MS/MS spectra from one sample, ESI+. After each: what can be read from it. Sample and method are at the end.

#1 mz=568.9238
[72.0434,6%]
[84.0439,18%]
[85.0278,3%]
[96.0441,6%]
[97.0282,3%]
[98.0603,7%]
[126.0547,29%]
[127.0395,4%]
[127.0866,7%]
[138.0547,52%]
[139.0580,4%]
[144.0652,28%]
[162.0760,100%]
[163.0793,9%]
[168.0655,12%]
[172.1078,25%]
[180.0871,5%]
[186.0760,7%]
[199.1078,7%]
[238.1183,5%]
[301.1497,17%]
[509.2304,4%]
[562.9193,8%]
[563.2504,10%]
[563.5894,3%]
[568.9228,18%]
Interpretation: Small ions: 172.1078 C7H14N3O2+, 168.0655 C8H10NO3+, 162.0760 C6H12NO4+, 144.0652 C6H10NO3+, 138.0547 C7H8NO2+, 127.0866 C6H11N2O+, 126.0547 C6H8NO2+, 98.0603 C5H8NO+, 96.0441 C5H6NO+, 84.0439 C4H6NO+. Formula: undetermined. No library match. Observed at 1.1 min.

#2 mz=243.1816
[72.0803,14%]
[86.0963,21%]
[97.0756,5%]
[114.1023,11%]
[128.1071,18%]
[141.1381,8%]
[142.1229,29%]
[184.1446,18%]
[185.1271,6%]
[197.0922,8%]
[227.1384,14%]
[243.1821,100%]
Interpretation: Ion C11H23N4O2+, likely [M+H]+ of C11H22N4O2; structure open. Estimated probability 0.86. Observed at 1.1 min.
Fragment ions: m/z 72.0803 C4H10N+ (loss of C7H13N3O2) | m/z 86.0963 C5H12N+ (loss of C6H11N3O2) | m/z 97.0756 C5H9N2+ (loss of C6H14N2O2) | m/z 114.1023 C5H12N3+ (loss of C6H11NO2) | m/z 128.1071 C7H14NO+ (loss of C4H9N3O) | m/z 141.1381 C8H17N2+ (loss of C3H6N2O2) | m/z 142.1229 C8H16NO+ (loss of C3H7N3O) | m/z 184.1446 C9H18N3O+ (loss of C2H5NO) | m/z 185.1271 C9H17N2O2+ (loss of C2H6N2) | m/z 243.1821 C11H23N4O2+ (precursor)

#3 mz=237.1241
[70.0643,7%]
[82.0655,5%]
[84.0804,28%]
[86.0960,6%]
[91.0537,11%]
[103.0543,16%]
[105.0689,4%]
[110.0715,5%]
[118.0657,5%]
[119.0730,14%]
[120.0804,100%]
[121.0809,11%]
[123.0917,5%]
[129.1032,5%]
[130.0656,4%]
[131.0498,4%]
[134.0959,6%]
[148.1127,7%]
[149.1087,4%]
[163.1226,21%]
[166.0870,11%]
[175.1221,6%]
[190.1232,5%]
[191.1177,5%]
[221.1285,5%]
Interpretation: Mass differences fit C2H2O3 to 163.1226. Formula candidates: C12H17N2O3+ (65% of fragment height). Top candidate: [M+H]+ of C12H16N2O3. Under C12H17N2O3+: assigned ions: 191.1177 C11H15N2O+, 175.1221 C11H15N2+, 163.1226 C10H15N2+, 148.1127 C10H14N+, 134.0959 C9H12N+, 123.0917 C7H11N2+, 120.0804 C8H10N+, 118.0657 C8H8N+, 103.0543 C8H7+, 91.0537 C7H7+, 86.0960 C5H12N+, 84.0804 C5H10N+, 82.0655 C5H8N+, 70.0643 C4H8N+. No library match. Observed at 1.2 min.

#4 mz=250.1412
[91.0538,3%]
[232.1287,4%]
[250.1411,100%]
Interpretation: Ion formula C12H21NNaO3+; adduct and structure open. A better scan would help confirm this. Observed at 4.3 min.

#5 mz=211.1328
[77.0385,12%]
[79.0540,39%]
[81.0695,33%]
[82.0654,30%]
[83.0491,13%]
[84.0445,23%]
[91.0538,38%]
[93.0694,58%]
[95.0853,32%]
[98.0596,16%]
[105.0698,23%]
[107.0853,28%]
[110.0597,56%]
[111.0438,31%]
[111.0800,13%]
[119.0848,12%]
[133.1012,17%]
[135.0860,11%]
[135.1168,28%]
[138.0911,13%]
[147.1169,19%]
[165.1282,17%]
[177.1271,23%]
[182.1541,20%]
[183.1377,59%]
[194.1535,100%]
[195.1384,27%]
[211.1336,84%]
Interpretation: Ion formula C12H19O3+; adduct and structure open. Estimated probability 0.99. Observed at 4.9 min.
Fragment ions: m/z 77.0385 C6H5+ (loss of C6H14O3) | m/z 79.0540 C6H7+ (loss of C6H12O3) | m/z 81.0695 C6H9+ (loss of C6H10O3) | m/z 83.0491 C5H7O+ (loss of C7H12O2) | m/z 91.0538 C7H7+ (loss of C5H12O3) | m/z 93.0694 C7H9+ (loss of C5H10O3) | m/z 95.0853 C7H11+ (loss of C5H8O3) | m/z 105.0698 C8H9+ (loss of C4H10O3) | m/z 107.0853 C8H11+ (loss of C4H8O3) | m/z 111.0438 C6H7O2+ (loss of C6H12O) | m/z 111.0800 C7H11O+ (loss of C5H8O2) | m/z 119.0848 C9H11+ (loss of C3H8O3) | m/z 133.1012 C10H13+ (loss of C2H6O3) | m/z 135.1168 C10H15+ (loss of C2H4O3) | m/z 147.1169 C11H15+ (loss of CH2O2 + H2O) | m/z 183.1377 C11H19O2+ (loss of CO) | m/z 211.1336 C12H19O3+ (precursor)

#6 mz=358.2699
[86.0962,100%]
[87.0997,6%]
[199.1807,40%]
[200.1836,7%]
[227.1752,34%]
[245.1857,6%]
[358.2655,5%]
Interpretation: Ion C18H36N3O4+, likely [M+H]+ of C18H35N3O4; structure open. Estimated probability 0.99. Observed at 5.3 min.
Ranked candidates for C18H35N3O4 [M+H]+: Leu-leu-leu, CC(C)CC(N)C(=O)NC(CC(C)C)C(=O)NC(CC(C)C)C(=O)O: 0.15 | Ile-Ile-Ile, CCC(C)C(N)C(=O)NC(C(=O)NC(C(=O)O)C(C)CC)C(C)CC: 0.04 | not listed: 0.81
Fragment ions: m/z 86.0962 C5H12N+ | m/z 199.1807 C11H23N2O+ (loss of C7H13NO3) | m/z 227.1752 C12H23N2O2+ (loss of C6H13NO2) | m/z 245.1857 C12H25N2O3+ (loss of C6H11NO) | m/z 358.2655 C18H36N3O4+ (precursor)

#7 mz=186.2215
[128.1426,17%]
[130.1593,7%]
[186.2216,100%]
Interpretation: Ion formula C12H28N+; adduct and structure open. Class: Organonitrogen compounds. A better scan would help confirm this. Estimated probability 0.98. Observed at 5.5 min.
Fragment ions: m/z 128.1426 C8H18N+ (loss of C4H10) | m/z 130.1593 C8H20N+ (loss of C4H8) | m/z 186.2216 C12H28N+ (precursor)

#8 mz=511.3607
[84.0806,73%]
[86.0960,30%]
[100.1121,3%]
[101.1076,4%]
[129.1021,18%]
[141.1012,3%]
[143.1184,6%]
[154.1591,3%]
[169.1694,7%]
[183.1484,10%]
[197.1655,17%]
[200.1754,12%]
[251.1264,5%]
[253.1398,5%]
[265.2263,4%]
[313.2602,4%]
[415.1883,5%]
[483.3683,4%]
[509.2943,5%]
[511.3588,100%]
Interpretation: Small ions: 169.1694 C10H21N2+, 129.1021 C6H13N2O+, 86.0960 C5H12N+, 84.0806 C5H10N+. Formula candidates: C25H47N6O5+ (74% of fragment height). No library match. Observed at 5.6 min.

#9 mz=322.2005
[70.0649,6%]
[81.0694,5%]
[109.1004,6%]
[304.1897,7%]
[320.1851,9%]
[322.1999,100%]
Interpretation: Tentative composition C18H28NO4+. A better scan would help confirm this. Estimated probability 0.89. Observed at 5.6 min.
Fragment ions: m/z 70.0649 C4H8N+ | m/z 81.0694 C6H9+ | m/z 109.1004 C8H13+ | m/z 304.1897 C18H26NO3+ (loss of H2O) | m/z 322.1999 C18H28NO4+ (precursor)

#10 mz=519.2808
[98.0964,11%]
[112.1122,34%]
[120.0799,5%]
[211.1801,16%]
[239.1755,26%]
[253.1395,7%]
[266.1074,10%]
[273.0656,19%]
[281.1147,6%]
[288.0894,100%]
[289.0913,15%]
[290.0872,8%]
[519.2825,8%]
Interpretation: Small ions: 112.1122 C7H14N+, 98.0964 C6H12N+. Formula: undetermined. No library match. Observed at 5.7 min.

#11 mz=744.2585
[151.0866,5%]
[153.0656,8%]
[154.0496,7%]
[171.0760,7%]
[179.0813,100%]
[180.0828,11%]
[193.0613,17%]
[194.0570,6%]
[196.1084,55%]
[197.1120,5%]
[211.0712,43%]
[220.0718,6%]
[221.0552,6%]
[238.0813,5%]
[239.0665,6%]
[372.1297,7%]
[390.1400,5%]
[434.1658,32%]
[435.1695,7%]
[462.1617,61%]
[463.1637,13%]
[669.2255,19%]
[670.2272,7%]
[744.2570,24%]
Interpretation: Mass differences fit C2H5NO2 to 669.2255. Small ions: 171.0760 C7H11N2O3+, 154.0496 C7H8NO3+, 153.0656 C7H9N2O2+. Formula: undetermined. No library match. Observed at 6.0 min.

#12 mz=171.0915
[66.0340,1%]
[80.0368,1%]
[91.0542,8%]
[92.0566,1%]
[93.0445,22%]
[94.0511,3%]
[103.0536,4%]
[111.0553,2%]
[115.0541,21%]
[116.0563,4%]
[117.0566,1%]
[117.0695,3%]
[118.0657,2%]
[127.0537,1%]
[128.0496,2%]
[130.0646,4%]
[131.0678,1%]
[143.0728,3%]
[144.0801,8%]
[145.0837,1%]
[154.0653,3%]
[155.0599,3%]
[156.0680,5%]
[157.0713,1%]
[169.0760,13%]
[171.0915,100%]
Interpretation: [M+H]+ of C11H10N2, probably 2-benzylpyrazine, c1ccc(Cc2cnccn2)cc1. Class: Diazines. Estimated probability 0.74. Observed at 6.2 min.
Ranked candidates for C11H10N2 [M+H]+: 2-benzylpyrazine, c1ccc(Cc2cnccn2)cc1: 0.74 | not listed: 0.26
Fragment ions: m/z 66.0340 C4H4N+ (loss of C7H7N) | m/z 91.0542 C7H7+ benzyl/tropylium | m/z 93.0445 C5H5N2+ (*Cc1cnccn1) | m/z 103.0536 C8H7+ (loss of C3H4N2) | m/z 115.0541 C9H7+ (loss of C2H4N2) | m/z 117.0695 C9H9+ (loss of C2H2N2) | m/z 118.0657 C8H8N+ (loss of C3H3N) | m/z 127.0537 C10H7+ (loss of CH4N2) | m/z 128.0496 C9H6N+ (loss of C2H5N) | m/z 130.0646 C9H8N+ (loss of C2H3N) | m/z 143.0728 C10H9N+• | m/z 144.0801 C10H10N+ (loss of HCN) | m/z 154.0653 C11H8N+ (loss of NH3) | m/z 155.0599 C10H7N2+ (loss of CH4) | m/z 156.0680 C10H8N2+• | m/z 171.0915 C11H11N2+ (precursor)

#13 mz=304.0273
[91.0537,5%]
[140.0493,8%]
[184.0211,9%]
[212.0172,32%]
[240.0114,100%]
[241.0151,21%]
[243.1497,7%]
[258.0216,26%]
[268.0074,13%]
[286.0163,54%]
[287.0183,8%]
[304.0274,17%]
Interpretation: Tentative composition C14H10NO5S+. Estimated probability 0.73. Observed at 6.4 min.
Fragment ions: m/z 140.0493 C10H6N+ (loss of C4H4O5S) | m/z 184.0211 C11H6NS+ (loss of C3H4O5) | m/z 258.0216 C13H8NO3S+ (loss of CH2O2) | m/z 286.0163 C14H8NO4S+ (loss of H2O) | m/z 304.0274 C14H10NO5S+ (precursor)

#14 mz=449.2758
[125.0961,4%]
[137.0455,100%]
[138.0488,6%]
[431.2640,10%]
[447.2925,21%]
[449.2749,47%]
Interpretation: Formula candidates: C23H37N4O5+ (68% of fragment height). Top candidate: [M+H]+ of C23H36N4O5. Under C23H37N4O5+: fragment formulas: 431.2640 C23H35N4O4+, 137.0455 C5H5N4O+, 125.0961 C8H13O+. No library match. Observed at 7.2 min.

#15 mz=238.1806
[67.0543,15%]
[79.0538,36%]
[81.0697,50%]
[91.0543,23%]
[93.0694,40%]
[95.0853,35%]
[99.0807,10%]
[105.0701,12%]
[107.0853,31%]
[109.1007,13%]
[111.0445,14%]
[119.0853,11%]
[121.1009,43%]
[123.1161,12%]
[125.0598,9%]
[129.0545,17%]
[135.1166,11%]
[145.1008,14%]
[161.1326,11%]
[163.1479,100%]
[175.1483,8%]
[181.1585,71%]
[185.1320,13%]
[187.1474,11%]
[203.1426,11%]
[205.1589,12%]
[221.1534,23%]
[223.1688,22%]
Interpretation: Tentative composition C14H24NO2+. Estimated probability 0.82. Observed at 7.3 min.
Fragment ions: m/z 67.0543 C5H7+ (loss of C9H17NO2) | m/z 79.0538 C6H7+ (loss of C8H17NO2) | m/z 81.0697 C6H9+ (loss of C8H15NO2) | m/z 91.0543 C7H7+ (loss of C7H17NO2) | m/z 93.0694 C7H9+ (loss of C7H15NO2) | m/z 95.0853 C7H11+ (loss of C7H13NO2) | m/z 99.0807 C6H11O+ (loss of C8H13NO) | m/z 105.0701 C8H9+ (loss of C6H15NO2) | m/z 107.0853 C8H11+ (loss of C6H13NO2) | m/z 109.1007 C8H13+ (loss of C6H11NO2) | m/z 111.0445 C6H7O2+ (loss of C8H17N) | m/z 119.0853 C9H11+ (loss of C5H13NO2) | m/z 121.1009 C9H13+ (loss of C5H11NO2) | m/z 123.1161 C9H15+ (loss of C5H9NO2) | m/z 125.0598 C7H9O2+ (loss of C7H15N) | m/z 135.1166 C10H15+ (loss of C4H9NO2) | m/z 145.1008 C11H13+ (loss of C3H11NO2) | m/z 161.1326 C12H17+ (loss of C2H7NO2) | m/z 163.1479 C12H19+ (loss of C2H5NO2) | m/z 175.1483 C13H19+ (loss of CH5NO2) | m/z 181.1585 C12H21O+ (loss of C2H3NO) | m/z 185.1320 C14H17+ (loss of 2 H2O + NH3) | m/z 203.1426 C14H19O+ (loss of H2O + NH3) | m/z 221.1534 C14H21O2+ (loss of NH3)

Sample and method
Instrument: impact II
Method: positive mode, impact II
Run type: blank
Data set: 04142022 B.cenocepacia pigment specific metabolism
